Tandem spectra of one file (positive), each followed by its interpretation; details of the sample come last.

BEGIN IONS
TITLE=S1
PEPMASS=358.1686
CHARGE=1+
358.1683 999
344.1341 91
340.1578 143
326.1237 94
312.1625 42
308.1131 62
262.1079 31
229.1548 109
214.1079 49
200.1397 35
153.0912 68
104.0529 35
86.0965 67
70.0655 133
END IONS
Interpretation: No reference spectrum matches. No confident formula. Precursor loses H2O to 340.1578, CH2O2 to 312.1625. By mass alone: 86.0965 C5H12N+, 70.0655 C4H8N+. It comes off at 2.4 min.

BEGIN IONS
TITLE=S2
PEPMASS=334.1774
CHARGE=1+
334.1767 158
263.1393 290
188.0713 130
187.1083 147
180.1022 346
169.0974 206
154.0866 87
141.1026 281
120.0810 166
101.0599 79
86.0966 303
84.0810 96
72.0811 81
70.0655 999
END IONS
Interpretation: Tentatively Ala-Phe-Pro, CC(N)C(=O)NC(Cc1ccccc1)C(=O)N1CCCC1C(=O)O or a related isomer (C17H23N3O4, [M+H]+). (p = 0.50). It comes off at 2.3 min.
Chance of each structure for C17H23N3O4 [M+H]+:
Ala-Phe-Pro, CC(N)C(=O)NC(Cc1ccccc1)C(=O)N1CCCC1C(=O)O (19%)
Ala-Pro-Phe, CC(N)C(=O)N1CCCC1C(=O)NC(Cc1ccccc1)C(=O)O (5%)
none of these (76%)
Annotated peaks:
334.1767 precursor
263.1393 C14H19N2O3+
188.0713 C11H10NO2+
187.1083 C8H15N2O3+
180.1022 C10H14NO2+
169.0974 C8H13N2O2+
154.0866 C8H12NO2+
141.1026 C7H13N2O+
120.0810 C8H10N+
101.0599 C5H9O2+
86.0966 C5H12N+
84.0810 C5H10N+
72.0811 C4H10N+
70.0655 C4H8N+

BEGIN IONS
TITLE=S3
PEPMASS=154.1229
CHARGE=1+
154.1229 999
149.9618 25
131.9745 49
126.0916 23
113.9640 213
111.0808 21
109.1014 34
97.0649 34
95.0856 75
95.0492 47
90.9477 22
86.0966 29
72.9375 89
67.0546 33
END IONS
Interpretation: Best ion formula, uncertain: C9H16NO+. It comes off at 2.4 min.

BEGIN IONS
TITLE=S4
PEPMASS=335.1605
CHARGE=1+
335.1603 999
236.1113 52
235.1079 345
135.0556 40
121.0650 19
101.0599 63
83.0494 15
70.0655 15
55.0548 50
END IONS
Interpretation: Best ion formula, uncertain: C17H23N2O5+. This scan alone may not settle the call. (p = 0.77). It comes off at 2.3 min.
Annotated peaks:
335.1603 precursor
235.1079 C12H15N2O3+
135.0556 C7H7N2O+
121.0650 C8H9O+
101.0599 C5H9O2+
83.0494 C5H7O+
70.0655 C4H8N+
55.0548 C4H7+

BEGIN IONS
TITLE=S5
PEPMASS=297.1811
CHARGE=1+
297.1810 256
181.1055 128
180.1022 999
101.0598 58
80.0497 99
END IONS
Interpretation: Best ion formula, uncertain: C15H25N2O4+. This ion alone may not settle the call. (p = 0.73). It comes off at 2.3 min.
Annotated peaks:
297.1810 precursor
180.1022 C10H14NO2+
101.0598 C5H9O2+
80.0497 C5H6N+

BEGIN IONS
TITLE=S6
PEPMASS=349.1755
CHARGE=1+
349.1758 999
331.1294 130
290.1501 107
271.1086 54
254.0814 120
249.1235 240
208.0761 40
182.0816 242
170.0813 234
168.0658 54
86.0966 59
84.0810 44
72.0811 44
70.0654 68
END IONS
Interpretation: C18H25N2O5+; most likely C18H24N2O5 as [M+H]+. No structure assigned. This scan alone may not settle the call. (p = 0.75). It comes off at 2.4 min.
Annotated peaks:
349.1758 precursor
271.1086 C15H15N2O3+
254.0814 C15H12NO3+
249.1235 C13H17N2O3+
182.0816 C9H12NO3+
170.0813 C8H12NO3+
168.0658 C8H10NO3+
86.0966 C5H12N+
84.0810 C5H10N+
72.0811 C4H10N+
70.0654 C4H8N+

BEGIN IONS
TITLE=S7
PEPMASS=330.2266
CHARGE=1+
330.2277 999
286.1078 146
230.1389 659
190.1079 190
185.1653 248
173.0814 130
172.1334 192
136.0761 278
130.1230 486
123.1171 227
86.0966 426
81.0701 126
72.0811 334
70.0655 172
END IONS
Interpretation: C17H32NO5+; most likely C17H31NO5 as [M+H]+. No structure assigned. This scan alone may not settle the call. (p = 0.84). It comes off at 2.4 min.
Annotated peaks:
330.2277 precursor
230.1389 C11H20NO4+
190.1079 C8H16NO4+
173.0814 C8H13O4+
172.1334 C9H18NO2+
136.0761 C8H10NO+
130.1230 C7H16NO+
123.1171 C9H15+
86.0966 C5H12N+
81.0701 C6H9+
72.0811 C4H10N+
70.0655 C4H8N+

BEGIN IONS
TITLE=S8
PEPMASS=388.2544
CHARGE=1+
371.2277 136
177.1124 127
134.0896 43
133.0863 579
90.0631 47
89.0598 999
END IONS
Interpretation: [M+NH4]+ of C16H34O9, probably Octaethylene glycol, OCCOCCOCCOCCOCCOCCOCCOCCO. (p = 0.90). It comes off at 2.4 min.
Chance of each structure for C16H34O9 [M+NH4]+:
Octaethylene glycol, OCCOCCOCCOCCOCCOCCOCCOCCO (90%)
none of these (10%)
Annotated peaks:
371.2277 C16H35O9+
177.1124 C8H17O4+ (piece *CCOCCOCCOCCO)
133.0863 C6H13O3+ (piece *CCOCCOCCO)
89.0598 C4H9O2+ (piece *CCOCCO)

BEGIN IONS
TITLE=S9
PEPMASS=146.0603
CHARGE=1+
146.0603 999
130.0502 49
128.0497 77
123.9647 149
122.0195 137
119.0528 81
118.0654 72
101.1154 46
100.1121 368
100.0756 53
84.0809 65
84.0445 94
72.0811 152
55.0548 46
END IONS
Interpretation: Ion formula C9H8NO+; adduct and structure open. This scan alone may not settle the call. It comes off at 2.4 min.

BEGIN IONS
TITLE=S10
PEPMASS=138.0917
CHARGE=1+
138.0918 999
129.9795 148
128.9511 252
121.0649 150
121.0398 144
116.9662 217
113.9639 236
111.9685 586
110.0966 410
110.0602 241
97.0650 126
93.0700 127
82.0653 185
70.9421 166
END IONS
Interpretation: Best ion formula, uncertain: C8H12NO+. This scan alone may not settle the call. It comes off at 2.3 min.

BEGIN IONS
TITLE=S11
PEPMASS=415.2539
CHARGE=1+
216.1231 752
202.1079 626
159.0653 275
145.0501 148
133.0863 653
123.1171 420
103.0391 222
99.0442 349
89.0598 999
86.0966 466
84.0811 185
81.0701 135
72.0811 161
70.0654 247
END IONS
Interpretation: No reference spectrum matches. No confident formula. By mass alone: 145.0501 C6H9O4+, 133.0863 C6H13O3+, 123.1171 C9H15+, 103.0391 C4H7O3+, 99.0442 C5H7O2+, 89.0598 C4H9O2+, 86.0966 C5H12N+, 84.0811 C5H10N+, 81.0701 C6H9+, 72.0811 C4H10N+, 70.0654 C4H8N+. It comes off at 2.5 min.

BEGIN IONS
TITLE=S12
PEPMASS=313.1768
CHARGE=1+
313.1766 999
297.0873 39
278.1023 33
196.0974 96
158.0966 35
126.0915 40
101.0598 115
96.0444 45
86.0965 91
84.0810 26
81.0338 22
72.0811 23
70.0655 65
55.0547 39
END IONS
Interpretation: Best ion formula, uncertain: C15H25N2O5+. This ion alone may not settle the call. (p = 0.86). It comes off at 2.3 min.
Annotated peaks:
313.1766 precursor
196.0974 C10H14NO3+
158.0966 C11H12N+
126.0915 C7H12NO+
101.0598 C5H9O2+
96.0444 C5H6NO+
86.0965 C5H12N+
84.0810 C5H10N+
81.0338 C5H5O+
72.0811 C4H10N+
70.0655 C4H8N+
55.0547 C4H7+

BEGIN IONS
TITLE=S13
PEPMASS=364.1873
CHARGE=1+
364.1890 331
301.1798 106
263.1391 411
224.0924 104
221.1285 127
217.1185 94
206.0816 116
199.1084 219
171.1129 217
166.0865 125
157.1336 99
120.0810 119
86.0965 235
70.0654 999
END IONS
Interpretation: Likely Thr-Pro-Phe, CC(O)C(N)C(=O)N1CCCC1C(=O)NC(Cc1ccccc1)C(=O)O or a close isomer (C18H25N3O5, [M+H]+). (p = 0.70). It comes off at 2.3 min.
Chance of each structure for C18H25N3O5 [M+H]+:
Thr-Pro-Phe, CC(O)C(N)C(=O)N1CCCC1C(=O)NC(Cc1ccccc1)C(=O)O (70%)
none of these (30%)
Annotated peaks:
364.1890 precursor
301.1798 C17H23N3O2+•
263.1391 C14H19N2O3+
224.0924 C11H14NO4+
221.1285 C12H17N2O2+
217.1185 C9H17N2O4+
206.0816 C11H12NO3+
199.1084 C9H15N2O3+
171.1129 C8H15N2O2+
166.0865 C9H12NO2+
157.1336 C8H17N2O+
120.0810 C8H10N+
86.0965 C5H12N+
70.0654 C4H8N+

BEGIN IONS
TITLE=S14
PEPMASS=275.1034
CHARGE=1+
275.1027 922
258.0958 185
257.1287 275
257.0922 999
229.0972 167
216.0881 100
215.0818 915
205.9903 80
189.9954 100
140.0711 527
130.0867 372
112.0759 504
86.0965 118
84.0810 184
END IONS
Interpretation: C14H15N2O4+; most likely C14H14N2O4 as [M+H]+. No structure assigned. (p = 0.79). It comes off at 2.5 min.
Annotated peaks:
275.1027 precursor
257.0922 C14H13N2O3+
229.0972 C13H13N2O2+
215.0818 C12H11N2O2+
140.0711 C7H10NO2+
112.0759 C6H10NO+
84.0810 C5H10N+

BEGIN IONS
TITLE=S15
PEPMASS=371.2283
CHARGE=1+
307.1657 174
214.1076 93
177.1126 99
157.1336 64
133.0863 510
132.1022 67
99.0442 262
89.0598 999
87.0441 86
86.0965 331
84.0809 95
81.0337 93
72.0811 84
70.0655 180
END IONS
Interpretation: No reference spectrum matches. Formula candidates: C17H31N4O5+ (94% of fragment height). By mass alone: 157.1336 C8H17N2O+, 133.0863 C6H13O3+, 132.1022 C6H14NO2+, 99.0442 C5H7O2+, 89.0598 C4H9O2+, 87.0441 C4H7O2+, 86.0965 C5H12N+, 84.0809 C5H10N+, 81.0337 C5H5O+, 72.0811 C4H10N+, 70.0655 C4H8N+. It comes off at 2.4 min.

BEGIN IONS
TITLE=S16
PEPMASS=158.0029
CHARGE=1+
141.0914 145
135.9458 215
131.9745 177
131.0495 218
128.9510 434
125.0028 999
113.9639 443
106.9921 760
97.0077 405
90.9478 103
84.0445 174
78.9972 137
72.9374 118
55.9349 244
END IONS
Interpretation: Likely iron adduct ion: FeC5H10O2+. This scan alone may not settle the call. (p = 0.95). It comes off at 2.4 min.

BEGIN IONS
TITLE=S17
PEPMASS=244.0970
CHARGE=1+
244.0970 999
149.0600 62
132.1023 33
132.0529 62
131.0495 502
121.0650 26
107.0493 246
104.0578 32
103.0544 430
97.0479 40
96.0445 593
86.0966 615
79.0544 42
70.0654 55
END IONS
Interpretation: Best ion formula, uncertain: C14H14NO3+. (p = 0.56). It comes off at 2.2 min.
Chance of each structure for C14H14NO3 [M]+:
2-(3-hydroxypyridin-1-ium-1-yl)-3-phenylpropanoate, O=C(O)C(Cc1ccccc1)[n+]1cccc(O)c1 (46%)
none of these (54%)
Annotated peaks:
244.0970 precursor
149.0600 C9H9O2+
131.0495 C9H7O+
121.0650 C8H9O+
107.0493 C7H7O+
103.0544 C8H7+
96.0445 C5H6NO+
79.0544 C6H7+
70.0654 C4H8N+

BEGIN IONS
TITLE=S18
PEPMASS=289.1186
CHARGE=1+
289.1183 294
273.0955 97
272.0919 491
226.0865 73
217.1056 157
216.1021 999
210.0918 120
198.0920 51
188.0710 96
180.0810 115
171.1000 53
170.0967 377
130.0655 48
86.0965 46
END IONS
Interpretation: [M+H]+ of C15H16N2O4; best candidate, uncertain: O=C(O)CCC1NC(C(=O)O)Cc2c1[nH]c1ccccc21. Class: Harmala alkaloids. (p = 0.57). It comes off at 2.3 min.
Chance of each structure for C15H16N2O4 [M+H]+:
O=C(O)CCC1NC(C(=O)O)Cc2c1[nH]c1ccccc21 (57%)
O=C(O)CCC1(C(=O)O)NCCc2c1[nH]c1ccccc21 (4%)
none of these (39%)
Annotated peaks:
289.1183 precursor
272.0919 C15H14NO4+
226.0865 C14H12NO2+
216.1021 C13H14NO2+
210.0918 C14H12NO+
198.0920 C13H12NO+
188.0710 C11H10NO2+
180.0810 C13H10N+
170.0967 C12H12N+
130.0655 C9H8N+
86.0965 C5H12N+

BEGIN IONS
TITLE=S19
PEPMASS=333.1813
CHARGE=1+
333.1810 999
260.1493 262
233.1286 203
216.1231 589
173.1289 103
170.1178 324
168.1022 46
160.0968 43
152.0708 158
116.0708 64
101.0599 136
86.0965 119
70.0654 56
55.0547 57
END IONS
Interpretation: C18H25N2O4+; most likely C18H24N2O4 as [M+H]+. No structure assigned. This scan alone may not settle the call. (p = 0.77). It comes off at 2.5 min.
Annotated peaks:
333.1810 precursor
233.1286 C13H17N2O2+
216.1231 C10H18NO4+
173.1289 C8H17N2O2+
170.1178 C9H16NO2+
168.1022 C9H14NO2+
160.0968 C7H14NO3+
152.0708 C8H10NO2+
116.0708 C5H10NO2+
101.0599 C5H9O2+
86.0965 C5H12N+
70.0654 C4H8N+
55.0547 C4H7+

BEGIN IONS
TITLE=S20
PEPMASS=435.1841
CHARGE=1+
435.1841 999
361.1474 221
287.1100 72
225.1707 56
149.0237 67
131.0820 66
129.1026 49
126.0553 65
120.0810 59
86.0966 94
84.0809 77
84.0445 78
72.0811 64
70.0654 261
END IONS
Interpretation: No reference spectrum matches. No confident formula. By mass alone: 131.0820 C5H11N2O2+, 129.1026 C6H13N2O+, 126.0553 C6H8NO2+, 120.0810 C8H10N+, 86.0966 C5H12N+, 84.0809 C5H10N+, 84.0445 C4H6NO+, 72.0811 C4H10N+, 70.0654 C4H8N+. It comes off at 2.2 min.

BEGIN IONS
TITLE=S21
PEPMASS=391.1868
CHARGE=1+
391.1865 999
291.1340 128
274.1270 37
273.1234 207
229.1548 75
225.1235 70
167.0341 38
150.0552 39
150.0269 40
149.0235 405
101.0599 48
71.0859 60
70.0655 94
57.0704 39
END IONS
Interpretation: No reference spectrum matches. Formula candidates: C20H27N2O6+ (93% of fragment height). Under C20H27N2O6+: fragments: 291.1340 C15H19N2O4+, 273.1234 C15H17N2O3+, 229.1548 C11H21N2O3+, 225.1235 C11H17N2O3+, 167.0341 C8H7O4+, 150.0552 C8H8NO2+, 149.0235 C8H5O3+, 101.0599 C5H9O2+, 71.0859 C5H11+, 70.0655 C4H8N+, 57.0704 C4H9+. It comes off at 2.5 min.

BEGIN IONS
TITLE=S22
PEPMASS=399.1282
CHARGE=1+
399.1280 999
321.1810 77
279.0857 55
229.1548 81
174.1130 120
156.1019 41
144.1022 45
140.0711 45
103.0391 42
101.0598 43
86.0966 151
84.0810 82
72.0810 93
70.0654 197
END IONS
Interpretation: [M+Na]+ of C17H20N4O6; best candidate, uncertain: Riboflavin, Cc1cc2nc3c(=O)[nH]c(=O)nc-3n(CC(O)C(O)C(O)CO)c2cc1C. This scan alone may not settle the call. (p = 0.70). It comes off at 2.4 min.
Chance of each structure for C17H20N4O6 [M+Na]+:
Riboflavin, Cc1cc2nc3c(=O)[nH]c(=O)nc-3n(CC(O)C(O)C(O)CO)c2cc1C (70%)
none of these (30%)
Annotated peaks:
399.1280 precursor
174.1130 C8H16NO3+
156.1019 C8H14NO2+
144.1022 C7H14NO2+
140.0711 C7H10NO2+
103.0391 C4H7O3+
101.0598 C5H9O2+
86.0966 C5H12N+
84.0810 C5H10N+
72.0810 C4H10N+
70.0654 C4H8N+

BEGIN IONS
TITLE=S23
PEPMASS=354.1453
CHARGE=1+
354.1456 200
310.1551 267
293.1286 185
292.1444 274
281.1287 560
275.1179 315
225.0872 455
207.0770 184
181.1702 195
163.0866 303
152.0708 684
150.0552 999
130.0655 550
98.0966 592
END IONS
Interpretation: Best ion formula, uncertain: C19H20N3O4+. (p = 0.58). It comes off at 2.5 min.
Chance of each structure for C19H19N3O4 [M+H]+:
Cc1ncc(CO)c(C2NC(C(=O)O)Cc3c2[nH]c2ccccc32)c1O (44%)
none of these (56%)
Annotated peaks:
354.1456 precursor
310.1551 C18H20N3O2+
293.1286 C18H17N2O2+
292.1444 C18H18N3O+
281.1287 C17H17N2O2+
275.1179 C18H15N2O+
225.0872 C10H13N2O4+
207.0770 C10H11N2O3+
163.0866 C9H11N2O+
152.0708 C8H10NO2+
150.0552 C8H8NO2+
130.0655 C9H8N+
98.0966 C6H12N+

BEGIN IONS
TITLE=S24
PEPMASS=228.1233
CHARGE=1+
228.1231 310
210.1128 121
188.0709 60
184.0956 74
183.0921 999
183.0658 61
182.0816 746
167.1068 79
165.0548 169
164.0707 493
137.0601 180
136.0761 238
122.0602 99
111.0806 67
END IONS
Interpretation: C11H18NO4+; most likely C11H17NO4 as [M+H]+. No structure assigned. (p = 0.91). It comes off at 2.3 min.
Annotated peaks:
228.1231 precursor
210.1128 C11H16NO3+
183.0658 C9H11O4+
182.0816 C9H12NO3+
167.1068 C10H15O2+
165.0548 C9H9O3+
164.0707 C9H10NO2+
137.0601 C8H9O2+
136.0761 C8H10NO+
122.0602 C7H8NO+
111.0806 C7H11O+

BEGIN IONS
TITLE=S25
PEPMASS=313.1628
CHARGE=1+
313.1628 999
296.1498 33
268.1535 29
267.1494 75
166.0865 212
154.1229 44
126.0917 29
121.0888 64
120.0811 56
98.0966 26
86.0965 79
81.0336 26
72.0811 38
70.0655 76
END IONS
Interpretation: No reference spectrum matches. No confident formula. By mass alone: 154.1229 C9H16NO+, 126.0917 C7H12NO+, 120.0811 C8H10N+, 98.0966 C6H12N+, 86.0965 C5H12N+, 81.0336 C5H5O+, 72.0811 C4H10N+, 70.0655 C4H8N+. It comes off at 2.5 min.

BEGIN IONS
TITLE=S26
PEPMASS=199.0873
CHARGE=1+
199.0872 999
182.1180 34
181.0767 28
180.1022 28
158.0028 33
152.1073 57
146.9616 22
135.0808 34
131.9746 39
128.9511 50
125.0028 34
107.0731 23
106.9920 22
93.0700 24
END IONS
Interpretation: Best ion formula, uncertain: C12H11N2O+. This spectrum alone may not be enough to confirm it. It comes off at 2.5 min.

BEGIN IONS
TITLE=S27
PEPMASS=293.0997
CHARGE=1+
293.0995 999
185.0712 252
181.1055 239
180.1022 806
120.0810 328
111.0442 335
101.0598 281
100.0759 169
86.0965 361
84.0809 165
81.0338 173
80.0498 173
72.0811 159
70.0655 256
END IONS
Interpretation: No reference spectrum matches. No confident formula. By mass alone: 120.0810 C8H10N+, 111.0442 C6H7O2+, 101.0598 C5H9O2+, 100.0759 C5H10NO+, 86.0965 C5H12N+, 84.0809 C5H10N+, 81.0338 C5H5O+, 80.0498 C5H6N+, 72.0811 C4H10N+, 70.0655 C4H8N+. It comes off at 2.3 min.

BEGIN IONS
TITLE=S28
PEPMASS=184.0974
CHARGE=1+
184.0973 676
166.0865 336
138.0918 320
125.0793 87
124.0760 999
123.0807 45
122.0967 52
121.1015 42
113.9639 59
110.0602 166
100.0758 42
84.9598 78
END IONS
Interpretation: C9H14NO3+; most likely C9H13NO3 as [M+H]+. No structure assigned. (p = 0.90). It comes off at 2.4 min.
Chance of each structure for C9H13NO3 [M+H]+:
CC1(C)OC(=O)C2C(=O)NCCC21 (7%)
O=C(O)CC12CCCN1C(=O)CC2 (in silico) (4%)
none of these (89%)
Annotated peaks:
184.0973 precursor
166.0865 C9H12NO2+
138.0918 C8H12NO+
124.0760 C7H10NO+
123.0807 C8H11O+
122.0967 C8H12N+
110.0602 C6H8NO+
100.0758 C5H10NO+

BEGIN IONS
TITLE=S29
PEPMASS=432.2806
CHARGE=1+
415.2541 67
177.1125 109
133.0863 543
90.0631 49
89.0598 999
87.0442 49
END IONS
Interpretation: [M+NH4]+ of C18H38O10, probably Nonaethylene glycol, OCCOCCOCCOCCOCCOCCOCCOCCOCCO. (p = 0.88). It comes off at 2.5 min.
Chance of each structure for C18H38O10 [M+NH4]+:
Nonaethylene glycol, OCCOCCOCCOCCOCCOCCOCCOCCOCCO (88%)
none of these (12%)
Annotated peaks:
415.2541 C18H39O10+
177.1125 C8H17O4+ (piece *CCOCCOCCOCCO)
133.0863 C6H13O3+ (piece *CCOCCOCCO)
89.0598 C4H9O2+ (piece *CCOCCO)
87.0442 C4H7O2+
